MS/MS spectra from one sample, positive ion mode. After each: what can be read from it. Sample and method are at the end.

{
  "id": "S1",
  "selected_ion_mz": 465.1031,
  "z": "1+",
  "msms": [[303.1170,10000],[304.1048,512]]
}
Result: Composition C21H21O12+; not identified further. A better scan would help confirm this. Much of the strong signal is not assigned to this ion. Eluted at 2233 s. CE 35.

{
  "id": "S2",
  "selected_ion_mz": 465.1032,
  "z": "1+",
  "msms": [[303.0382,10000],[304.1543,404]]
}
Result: Composition C21H21O12+; not identified further. A better scan would help confirm this. Much of the strong signal is not assigned to this ion. Eluted at 2233 s. CE 35.

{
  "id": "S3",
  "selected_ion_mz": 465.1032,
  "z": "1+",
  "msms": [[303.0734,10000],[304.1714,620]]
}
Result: Composition C21H21O12+; not identified further. A better scan would help confirm this. Eluted at 2234 s. CE 35.
Peaks:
- 303.0734 = C12H15O9+ (loss of C9H6O3)
Candidates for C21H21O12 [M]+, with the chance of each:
- Delphinidin 3-galactoside, OCC1OC(Oc2cc3c(O)cc(O)cc3[o+]c2-c2cc(O)c(O)c(O)c2)C(O)C(O)C1O (0.21)
- none of these (0.79)

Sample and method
Listed for the study as a whole: Lotus japonicus, blank sample
Mass spectrometer: LTQ-FT (Thermo Fisher Scientific)
Sample: organism: Lotus japonicus; ecotype: MG-20; tissue: flower
Title: Lotus japonicus flower metabolite analysis
Accession: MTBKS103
